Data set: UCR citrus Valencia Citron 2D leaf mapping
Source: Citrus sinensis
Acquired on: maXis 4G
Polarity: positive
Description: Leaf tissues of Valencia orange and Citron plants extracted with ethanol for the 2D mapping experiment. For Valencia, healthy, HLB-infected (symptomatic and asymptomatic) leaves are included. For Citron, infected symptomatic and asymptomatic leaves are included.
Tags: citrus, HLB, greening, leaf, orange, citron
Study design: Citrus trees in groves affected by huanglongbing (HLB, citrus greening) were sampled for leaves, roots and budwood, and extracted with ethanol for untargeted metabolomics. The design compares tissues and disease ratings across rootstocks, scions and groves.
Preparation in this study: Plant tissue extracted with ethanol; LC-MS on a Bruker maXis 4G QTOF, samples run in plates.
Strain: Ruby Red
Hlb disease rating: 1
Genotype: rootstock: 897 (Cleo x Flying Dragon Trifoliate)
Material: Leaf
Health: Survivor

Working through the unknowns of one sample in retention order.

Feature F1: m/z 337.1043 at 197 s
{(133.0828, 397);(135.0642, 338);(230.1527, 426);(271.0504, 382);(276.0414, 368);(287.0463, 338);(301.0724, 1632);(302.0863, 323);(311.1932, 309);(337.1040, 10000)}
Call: Tentative composition C20H17O5+. This scan alone may not settle the call.

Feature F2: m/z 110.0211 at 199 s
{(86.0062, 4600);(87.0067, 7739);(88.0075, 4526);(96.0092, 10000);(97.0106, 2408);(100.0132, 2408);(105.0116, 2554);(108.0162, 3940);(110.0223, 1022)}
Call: No formula scored well. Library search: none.

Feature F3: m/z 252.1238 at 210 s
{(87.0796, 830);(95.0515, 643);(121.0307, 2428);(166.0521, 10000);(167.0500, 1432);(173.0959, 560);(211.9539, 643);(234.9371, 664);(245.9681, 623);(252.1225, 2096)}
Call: No formula scored well. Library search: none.

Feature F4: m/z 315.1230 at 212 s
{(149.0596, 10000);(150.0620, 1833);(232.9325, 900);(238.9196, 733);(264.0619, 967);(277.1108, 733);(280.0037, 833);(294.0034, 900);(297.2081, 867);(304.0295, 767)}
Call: Likely formula C18H18O5 ([M+H]+, ion C18H19O5+). This scan alone may not settle the call.
Possible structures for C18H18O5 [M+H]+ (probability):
Diethylene glycol dibenzoate, O=C(OCCOCCOC(=O)c1ccccc1)c1ccccc1, p=0.26
something else, p=0.74
Assigned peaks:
149.0596: C9H9O2+ (loss of C9H10O3)

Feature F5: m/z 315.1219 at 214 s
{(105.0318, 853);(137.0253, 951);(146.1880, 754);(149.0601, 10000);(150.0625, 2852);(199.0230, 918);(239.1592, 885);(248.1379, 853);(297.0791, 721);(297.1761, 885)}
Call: Likely formula C18H18O5 ([M+H]+, ion C18H19O5+). This scan alone may not settle the call.
Possible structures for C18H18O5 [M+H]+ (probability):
Diethylene glycol dibenzoate, O=C(OCCOCCOC(=O)c1ccccc1)c1ccccc1, p=0.15
COc1ccc(C=CC(=O)c2ccc(OC)c(OC)c2)cc1O, p=0.03
1-(3,4-dimethoxyphenyl)-2-(2-methoxyphenoxy)prop-2-en-1-one, C=C(Oc1ccccc1OC)C(=O)c1ccc(OC)c(OC)c1, p=0.03
something else, p=0.79
Assigned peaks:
149.0601: C9H9O2+ (loss of C9H10O3)

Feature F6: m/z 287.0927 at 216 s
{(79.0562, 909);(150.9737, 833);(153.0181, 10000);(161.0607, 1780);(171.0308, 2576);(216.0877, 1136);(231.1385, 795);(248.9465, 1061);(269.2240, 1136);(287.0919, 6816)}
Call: Likely formula C16H14O5 ([M+H]+, ion C16H15O5+).
Possible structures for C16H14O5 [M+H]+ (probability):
isosakuranetin, COc1ccc(C2CC(=O)c3c(O)cc(O)cc3O2)cc1, p=0.29
COc1cccc(C=CC(=O)c2c(O)cc(C)oc2=O)c1, p=0.10
Cc1cc(O)c(C(=O)C=Cc2ccc(O)c(C)c2)c(=O)o1, p=0.05
COc1ccc(C=CC(=O)c2c(O)cc(C)oc2=O)cc1, p=0.05
COc1ccccc1C=CC(=O)c1c(O)cc(C)oc1=O, p=0.04
something else, p=0.47
Assigned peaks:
153.0181: C7H5O4+ (loss of C9H10O)
161.0607: C10H9O2+ (loss of C6H6O3)
287.0919: C16H15O5+ (precursor)

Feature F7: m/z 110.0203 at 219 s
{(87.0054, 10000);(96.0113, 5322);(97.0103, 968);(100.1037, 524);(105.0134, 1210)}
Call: Probably not a sample metabolite as such: magnesium adduct ion, MgC2H4N3O+. This scan alone may not settle the call.

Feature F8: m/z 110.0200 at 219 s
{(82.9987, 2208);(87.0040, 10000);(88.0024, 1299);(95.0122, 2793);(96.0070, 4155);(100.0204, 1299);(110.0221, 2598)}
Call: Probably not a sample metabolite as such: magnesium adduct ion, MgC2H7O2Na+. This scan alone may not settle the call.

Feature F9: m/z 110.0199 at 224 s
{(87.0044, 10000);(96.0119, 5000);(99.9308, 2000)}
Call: Probably not a sample metabolite as such: magnesium adduct ion, MgC2H4N3O+. This scan alone may not settle the call.

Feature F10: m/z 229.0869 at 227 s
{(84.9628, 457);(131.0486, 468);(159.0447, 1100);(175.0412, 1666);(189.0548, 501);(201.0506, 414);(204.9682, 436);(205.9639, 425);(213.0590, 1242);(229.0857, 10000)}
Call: Tentative composition C14H13O3+.

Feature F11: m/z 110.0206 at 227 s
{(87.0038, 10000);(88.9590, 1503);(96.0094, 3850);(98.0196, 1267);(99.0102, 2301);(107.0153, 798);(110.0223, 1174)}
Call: Probably not a sample metabolite as such: magnesium adduct ion, MgC2H4N3O+. This scan alone may not settle the call.

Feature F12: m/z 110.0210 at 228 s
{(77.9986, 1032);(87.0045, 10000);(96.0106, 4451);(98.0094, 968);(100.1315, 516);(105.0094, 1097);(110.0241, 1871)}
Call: Probably not a sample metabolite as such: magnesium adduct ion, MgC2H4N3O+. This scan alone may not settle the call.

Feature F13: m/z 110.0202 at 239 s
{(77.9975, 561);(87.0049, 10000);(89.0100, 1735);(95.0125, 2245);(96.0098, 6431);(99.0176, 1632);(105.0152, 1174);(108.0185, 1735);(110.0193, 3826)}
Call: Probably not a sample metabolite as such: magnesium adduct ion, MgC2H7O2Na+. This scan alone may not settle the call.

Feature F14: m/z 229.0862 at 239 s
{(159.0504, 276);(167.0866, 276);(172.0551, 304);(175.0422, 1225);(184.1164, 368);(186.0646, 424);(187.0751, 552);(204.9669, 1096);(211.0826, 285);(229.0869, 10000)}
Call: Ion formula C14H13O3+; adduct and structure open. This scan alone may not settle the call.

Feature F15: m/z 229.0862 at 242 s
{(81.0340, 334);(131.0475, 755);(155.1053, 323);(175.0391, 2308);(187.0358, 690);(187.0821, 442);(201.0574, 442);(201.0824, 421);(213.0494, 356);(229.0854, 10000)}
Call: Likely formula C14H12O3 ([M+H]+, ion C14H13O3+).
Possible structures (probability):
Marmesin, CC(C)(O)C1Cc2cc3ccc(=O)oc3cc2O1 as [M+H-H2O]+, p=0.10
CC1(C)Oc2ccc3ccc(=O)oc3c2CC1O as [M+H-H2O]+, p=0.06
angenomalin, C=C(C)C1Cc2c(ccc3ccc(=O)oc23)O1 as [M+H]+, p=0.04
something else, p=0.80
Assigned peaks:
81.0340: C5H5O+ (loss of C9H8O2)
131.0475: C9H7O+ (loss of C5H6O2)
175.0391: C10H7O3+ (loss of C4H6)
229.0854: C14H13O3+ (precursor)

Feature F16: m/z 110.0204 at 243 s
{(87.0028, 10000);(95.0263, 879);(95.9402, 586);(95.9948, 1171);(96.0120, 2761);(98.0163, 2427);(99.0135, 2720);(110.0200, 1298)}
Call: Probably not a sample metabolite as such: magnesium adduct ion, MgC2H4N3O+. This scan alone may not settle the call.

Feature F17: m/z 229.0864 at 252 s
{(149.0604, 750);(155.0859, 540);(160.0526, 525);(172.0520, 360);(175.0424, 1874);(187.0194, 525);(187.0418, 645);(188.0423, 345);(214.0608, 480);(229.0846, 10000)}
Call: Tentative composition C14H13O3+.

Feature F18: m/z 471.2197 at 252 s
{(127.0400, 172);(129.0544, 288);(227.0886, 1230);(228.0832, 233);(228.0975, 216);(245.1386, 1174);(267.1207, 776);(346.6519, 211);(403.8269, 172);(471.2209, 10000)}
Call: Tentative composition C21H36NaO10+. This scan alone may not settle the call.
Assigned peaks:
127.0400: C6H7O3+
129.0544: C6H9O3+
227.0886: C9H16NaO5+
245.1386: C12H21O5+
471.2209: C21H36NaO10+ (precursor)

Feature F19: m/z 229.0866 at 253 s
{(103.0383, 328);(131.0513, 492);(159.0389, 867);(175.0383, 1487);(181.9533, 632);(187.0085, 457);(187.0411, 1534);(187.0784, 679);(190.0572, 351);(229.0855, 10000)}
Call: Likely formula C14H12O3 ([M+H]+, ion C14H13O3+).

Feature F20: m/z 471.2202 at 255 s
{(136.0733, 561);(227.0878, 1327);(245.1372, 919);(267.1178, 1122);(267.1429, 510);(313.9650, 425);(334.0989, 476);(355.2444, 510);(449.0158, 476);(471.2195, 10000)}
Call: Ion formula C21H36NaO10+; adduct and structure open. This scan alone may not settle the call.

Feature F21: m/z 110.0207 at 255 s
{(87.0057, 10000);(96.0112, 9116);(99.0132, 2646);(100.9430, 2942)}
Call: Probably not a sample metabolite as such: magnesium adduct ion, MgC2H4N3O+. This scan alone may not settle the call.

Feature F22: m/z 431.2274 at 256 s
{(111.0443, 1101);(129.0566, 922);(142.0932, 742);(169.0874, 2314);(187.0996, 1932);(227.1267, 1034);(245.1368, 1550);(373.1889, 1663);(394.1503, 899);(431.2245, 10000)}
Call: Tentative composition C21H35O9+. This scan alone may not settle the call.

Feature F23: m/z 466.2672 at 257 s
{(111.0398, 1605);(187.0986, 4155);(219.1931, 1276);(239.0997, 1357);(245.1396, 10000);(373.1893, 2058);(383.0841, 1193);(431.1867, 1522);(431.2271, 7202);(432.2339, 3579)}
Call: Tentative composition C21H40NO10+. Another ion of the same compound would help confirm this.
Assigned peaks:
245.1396: C12H21O5+
431.2271: C21H35O9+ (loss of H2O + NH3)

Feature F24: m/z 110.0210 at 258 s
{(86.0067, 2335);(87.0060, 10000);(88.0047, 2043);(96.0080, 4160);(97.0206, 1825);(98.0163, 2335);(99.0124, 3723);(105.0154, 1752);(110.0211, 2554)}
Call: Probably not a sample metabolite as such: magnesium adduct ion, MgC2H4N3O+. This scan alone may not settle the call.

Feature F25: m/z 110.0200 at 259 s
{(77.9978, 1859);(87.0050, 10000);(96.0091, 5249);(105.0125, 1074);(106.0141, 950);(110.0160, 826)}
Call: Probably not a sample metabolite as such: magnesium adduct ion, MgC2H4N3O+.

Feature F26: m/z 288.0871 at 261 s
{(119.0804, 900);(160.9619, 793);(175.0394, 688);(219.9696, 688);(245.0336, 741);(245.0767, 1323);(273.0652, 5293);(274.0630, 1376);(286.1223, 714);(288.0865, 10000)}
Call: Ion formula C15H14NO5+; adduct and structure open. This scan alone may not settle the call.

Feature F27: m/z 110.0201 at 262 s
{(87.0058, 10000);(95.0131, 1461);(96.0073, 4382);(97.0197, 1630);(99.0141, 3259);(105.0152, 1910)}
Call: Probably not a sample metabolite as such: magnesium adduct ion, MgC2H4N3O+. This scan alone may not settle the call.

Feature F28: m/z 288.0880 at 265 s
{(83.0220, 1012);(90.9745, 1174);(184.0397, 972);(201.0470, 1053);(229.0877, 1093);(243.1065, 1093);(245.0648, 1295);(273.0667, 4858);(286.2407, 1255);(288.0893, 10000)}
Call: Tentative composition C15H14NO5+. This scan alone may not settle the call.

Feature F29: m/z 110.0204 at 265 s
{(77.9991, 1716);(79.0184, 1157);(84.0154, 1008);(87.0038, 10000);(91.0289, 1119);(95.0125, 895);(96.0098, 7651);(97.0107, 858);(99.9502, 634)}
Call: Probably not a sample metabolite as such: magnesium adduct ion, MgC2H4N3O+. This scan alone may not settle the call.

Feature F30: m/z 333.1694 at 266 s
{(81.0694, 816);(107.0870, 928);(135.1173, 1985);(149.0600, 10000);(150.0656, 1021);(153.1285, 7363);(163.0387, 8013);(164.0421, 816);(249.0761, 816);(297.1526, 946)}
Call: [M+H]+ of C19H24O5; best candidate, uncertain: Marmin, CC(=CCOc1ccc2ccc(=O)oc2c1)CCC(O)C(C)(C)O.
Possible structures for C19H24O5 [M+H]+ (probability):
Marmin, CC(=CCOc1ccc2ccc(=O)oc2c1)CCC(O)C(C)(C)O, p=0.59
something else, p=0.41
Assigned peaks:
81.0694: C6H9+
135.1173: C10H15+ (loss of C9H10O5)
149.0600: C9H9O2+ (loss of C10H16O3)
153.1285: C10H17O+ (loss of C9H8O4)
163.0387: C9H7O3+ (loss of C10H18O2)
249.0761: C13H13O5+ (loss of C6H12)

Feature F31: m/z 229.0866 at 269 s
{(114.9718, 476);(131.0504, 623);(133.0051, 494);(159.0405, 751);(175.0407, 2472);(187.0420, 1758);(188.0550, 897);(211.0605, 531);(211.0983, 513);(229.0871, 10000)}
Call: Likely formula C14H12O3 ([M+H]+, ion C14H13O3+).

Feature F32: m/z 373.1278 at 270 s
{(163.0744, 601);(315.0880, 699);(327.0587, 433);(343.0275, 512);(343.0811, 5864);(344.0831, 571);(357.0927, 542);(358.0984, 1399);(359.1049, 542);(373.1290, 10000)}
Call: Likely formula C20H20O7 ([M+H]+, ion C20H21O7+).
Assigned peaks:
163.0744: C10H11O2+
315.0880: C17H15O6+ (loss of C3H6O)
343.0811: C18H15O7+ (loss of C2H6)
373.1290: C20H21O7+ (precursor)

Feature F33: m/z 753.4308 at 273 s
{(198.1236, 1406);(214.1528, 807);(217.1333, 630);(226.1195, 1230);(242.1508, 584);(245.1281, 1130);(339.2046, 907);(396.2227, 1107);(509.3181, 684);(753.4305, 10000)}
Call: Likely formula C38H56N8O8 ([M+H]+, ion C38H57N8O8+). Likely class: Carboxylic acids and derivatives. This scan alone may not settle the call.
Assigned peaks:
198.1236: C9H16N3O2+
217.1333: C13H17N2O+
226.1195: C10H16N3O3+
242.1508: C11H20N3O3+
245.1281: C14H17N2O2+
753.4305: C38H57N8O8+ (precursor)

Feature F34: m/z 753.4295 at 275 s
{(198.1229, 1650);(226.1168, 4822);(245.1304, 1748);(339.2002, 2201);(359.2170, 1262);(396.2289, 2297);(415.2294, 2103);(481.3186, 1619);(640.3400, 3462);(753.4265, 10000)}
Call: Likely formula C38H56N8O8 ([M+H]+, ion C38H57N8O8+). Likely class: Carboxylic acids and derivatives. This scan alone may not settle the call.
Assigned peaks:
198.1229: C9H16N3O2+
640.3400: C32H46N7O7+ (loss of C6H11NO)
753.4265: C38H57N8O8+ (precursor)
